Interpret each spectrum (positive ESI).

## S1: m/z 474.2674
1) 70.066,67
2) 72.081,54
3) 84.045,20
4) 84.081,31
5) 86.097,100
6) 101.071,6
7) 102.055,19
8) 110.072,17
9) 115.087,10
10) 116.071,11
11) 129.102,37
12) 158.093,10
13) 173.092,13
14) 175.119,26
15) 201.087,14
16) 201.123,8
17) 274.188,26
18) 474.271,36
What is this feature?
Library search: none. No formula scored well. Low-mass fragments fit 173.092 C7H13N2O3+, 158.093 C6H12N3O2+, 116.071 C5H10NO2+, 115.087 C5H11N2O+, 110.072 C5H8N3+, 102.055 C4H8NO2+, 101.071 C4H9N2O+, 86.097 C5H12N+, 84.081 C5H10N+, 84.045 C4H6NO+, 72.081 C4H10N+, 70.066 C4H8N+. Possible markers: 110.072 (histidine immonium), 86.097 (leucine or isoleucine immonium), 84.081 (lysine or pipecolate immonium). Observed at 2.1 min.

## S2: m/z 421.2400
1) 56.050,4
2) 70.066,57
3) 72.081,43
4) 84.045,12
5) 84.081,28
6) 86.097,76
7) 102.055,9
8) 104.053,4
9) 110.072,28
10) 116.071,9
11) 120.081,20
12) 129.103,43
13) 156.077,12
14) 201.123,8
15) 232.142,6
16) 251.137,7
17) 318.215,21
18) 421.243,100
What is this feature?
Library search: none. No formula scored well. Low-mass fragments fit 156.077 C6H10N3O2+, 120.081 C8H10N+, 116.071 C5H10NO2+, 110.072 C5H8N3+, 102.055 C4H8NO2+, 86.097 C5H12N+, 84.081 C5H10N+, 84.045 C4H6NO+, 72.081 C4H10N+, 70.066 C4H8N+. Possible markers: 120.081 (phenylalanine immonium), 110.072 (histidine immonium), 86.097 (leucine or isoleucine immonium). Observed at 2.4 min.

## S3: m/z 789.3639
1) 70.066,100 "C4H8N+"
2) 72.081,37 "C4H10N+"
3) 84.045,9 "C4H6NO+"
4) 84.081,17 "C5H10N+"
5) 86.047,6
6) 86.097,43 "C5H12N+"
7) 102.055,18 "C4H8NO2+"
8) 110.071,11 "C5H8N3+"
9) 129.102,56
10) 130.050,7 "C5H8NO3+"
11) 155.030,8 "C2H7N2O6+"
12) 171.078,7 "C7H11N2O3+"
13) 217.082,12 "C8H13N2O5+"
14) 244.092,9
15) 245.077,15 "C9H13N2O6+"
16) 424.061,8
17) 482.905,8
18) 536.928,8
Identity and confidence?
C32H53N8O15+; most likely C32H52N8O15 as [M+H]+. No structure assigned. This scan alone may not settle the call. Observed at 2.5 min.

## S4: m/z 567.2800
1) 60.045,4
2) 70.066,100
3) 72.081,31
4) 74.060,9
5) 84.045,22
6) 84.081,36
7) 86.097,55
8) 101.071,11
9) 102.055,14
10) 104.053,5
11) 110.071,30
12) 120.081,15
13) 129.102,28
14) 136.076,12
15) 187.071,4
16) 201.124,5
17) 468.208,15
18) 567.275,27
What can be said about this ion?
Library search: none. No formula scored well. Low-mass fragments fit 120.081 C8H10N+, 110.071 C5H8N3+, 102.055 C4H8NO2+, 101.071 C4H9N2O+, 86.097 C5H12N+, 84.081 C5H10N+, 84.045 C4H6NO+, 74.060 C3H8NO+, 72.081 C4H10N+, 70.066 C4H8N+. Possible markers: 110.071 (histidine immonium), 86.097 (leucine or isoleucine immonium), 84.081 (lysine or pipecolate immonium). Observed at 2.6 min.

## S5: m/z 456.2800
1) 70.066,80 "C4H8N+"
2) 72.081,23 "C4H10N+"
3) 84.045,8 "C4H6NO+"
4) 84.081,16 "C5H10N+"
5) 86.097,100 "C5H12N+"
6) 102.055,5 "C4H8NO2+"
7) 110.071,14 "C5H8N3+"
8) 116.071,5 "C5H10NO2+"
9) 120.081,13 "C8H10N+"
10) 129.103,17
11) 183.150,6 "C10H19N2O+"
12) 199.181,12 "C11H23N2O+"
13) 227.176,5 "C12H23N2O2+"
14) 228.135,5 "C10H18N3O3+"
15) 263.139,10 "C14H19N2O3+ (loss of C7H19N3O3)"
16) 308.161,5 "C15H22N3O4+ (loss of C6H16N2O2)"
17) 325.186,5 "C15H25N4O4+ (loss of C6H13NO2)"
18) 360.193,5 "C19H26N3O4+ (loss of C2H12N2O2)"
Best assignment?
C21H38N5O6+; most likely C21H37N5O6 as [M+H]+. No structure assigned. Observed at 2.7 min.

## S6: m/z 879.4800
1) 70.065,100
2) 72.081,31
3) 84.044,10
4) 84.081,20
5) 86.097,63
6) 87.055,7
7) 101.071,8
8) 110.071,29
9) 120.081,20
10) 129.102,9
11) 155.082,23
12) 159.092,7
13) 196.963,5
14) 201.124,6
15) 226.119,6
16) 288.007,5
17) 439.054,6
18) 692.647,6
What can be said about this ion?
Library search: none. No formula scored well. Low-mass fragments fit 159.092 C10H11N2+, 155.082 C7H11N2O2+, 120.081 C8H10N+, 110.071 C5H8N3+, 101.071 C4H9N2O+, 87.055 C3H7N2O+, 86.097 C5H12N+, 84.081 C5H10N+, 84.044 C4H6NO+, 72.081 C4H10N+, 70.065 C4H8N+. Possible markers: 120.081 (phenylalanine immonium), 110.071 (histidine immonium), 86.097 (leucine or isoleucine immonium). Observed at 3.8 min.

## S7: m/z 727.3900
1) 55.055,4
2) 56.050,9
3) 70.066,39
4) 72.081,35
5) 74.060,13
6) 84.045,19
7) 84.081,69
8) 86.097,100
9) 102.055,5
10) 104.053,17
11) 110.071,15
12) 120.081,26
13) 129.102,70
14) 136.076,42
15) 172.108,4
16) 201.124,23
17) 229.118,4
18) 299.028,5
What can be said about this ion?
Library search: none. No formula scored well. Low-mass fragments fit 136.076 C8H10NO+, 120.081 C8H10N+, 110.071 C5H8N3+, 102.055 C4H8NO2+, 86.097 C5H12N+, 84.081 C5H10N+, 84.045 C4H6NO+, 74.060 C3H8NO+, 72.081 C4H10N+, 70.066 C4H8N+, 56.050 C3H6N+. Possible markers: 136.076 (tyrosine immonium), 120.081 (phenylalanine immonium), 86.097 (leucine or isoleucine immonium). Observed at 4.3 min.

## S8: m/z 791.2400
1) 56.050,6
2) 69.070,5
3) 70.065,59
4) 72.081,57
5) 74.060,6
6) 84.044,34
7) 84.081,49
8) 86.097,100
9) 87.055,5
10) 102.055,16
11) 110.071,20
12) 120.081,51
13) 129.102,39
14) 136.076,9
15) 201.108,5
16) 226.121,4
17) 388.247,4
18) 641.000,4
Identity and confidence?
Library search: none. No formula scored well. Low-mass fragments fit 136.076 C8H10NO+, 120.081 C8H10N+, 110.071 C5H8N3+, 102.055 C4H8NO2+, 87.055 C3H7N2O+, 86.097 C5H12N+, 84.081 C5H10N+, 84.044 C4H6NO+, 74.060 C3H8NO+, 72.081 C4H10N+, 70.065 C4H8N+, 56.050 C3H6N+. Possible markers: 120.081 (phenylalanine immonium), 110.071 (histidine immonium), 86.097 (leucine or isoleucine immonium). Observed at 4.4 min.

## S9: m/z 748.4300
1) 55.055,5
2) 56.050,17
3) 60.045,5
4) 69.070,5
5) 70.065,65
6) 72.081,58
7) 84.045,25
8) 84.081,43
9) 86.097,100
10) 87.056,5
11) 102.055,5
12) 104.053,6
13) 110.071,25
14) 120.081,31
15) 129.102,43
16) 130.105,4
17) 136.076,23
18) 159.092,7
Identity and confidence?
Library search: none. No formula scored well. Low-mass fragments fit 159.092 C10H11N2+, 136.076 C8H10NO+, 120.081 C8H10N+, 110.071 C5H8N3+, 102.055 C4H8NO2+, 86.097 C5H12N+, 84.081 C5H10N+, 84.045 C4H6NO+, 72.081 C4H10N+, 70.065 C4H8N+, 69.070 C5H9+, 56.050 C3H6N+. Possible markers: 136.076 (tyrosine immonium), 120.081 (phenylalanine immonium), 110.071 (histidine immonium). Observed at 4.9 min.

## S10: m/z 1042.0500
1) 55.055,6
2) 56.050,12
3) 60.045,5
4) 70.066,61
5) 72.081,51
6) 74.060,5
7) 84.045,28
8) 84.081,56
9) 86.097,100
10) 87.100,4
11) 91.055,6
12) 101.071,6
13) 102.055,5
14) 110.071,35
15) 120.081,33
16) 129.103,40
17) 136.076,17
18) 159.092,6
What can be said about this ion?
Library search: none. No formula scored well. Low-mass fragments fit 159.092 C10H11N2+, 136.076 C8H10NO+, 120.081 C8H10N+, 110.071 C5H8N3+, 101.071 C4H9N2O+, 91.055 C7H7+, 86.097 C5H12N+, 84.081 C5H10N+, 84.045 C4H6NO+, 74.060 C3H8NO+, 72.081 C4H10N+, 70.066 C4H8N+, 56.050 C3H6N+, 55.055 C4H7+. Possible markers: 136.076 (tyrosine immonium), 120.081 (phenylalanine immonium), 110.071 (histidine immonium). Observed at 5.0 min.

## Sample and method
Species: Mus musculus
Instrument: Q Exactive
Preparation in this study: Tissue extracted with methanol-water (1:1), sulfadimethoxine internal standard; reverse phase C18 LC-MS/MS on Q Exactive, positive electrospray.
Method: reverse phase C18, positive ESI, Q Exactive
Extract: methanol-water (1:1)
Material: jejunum
Study: ABX 3D Mouse Plates 1-16
Accession: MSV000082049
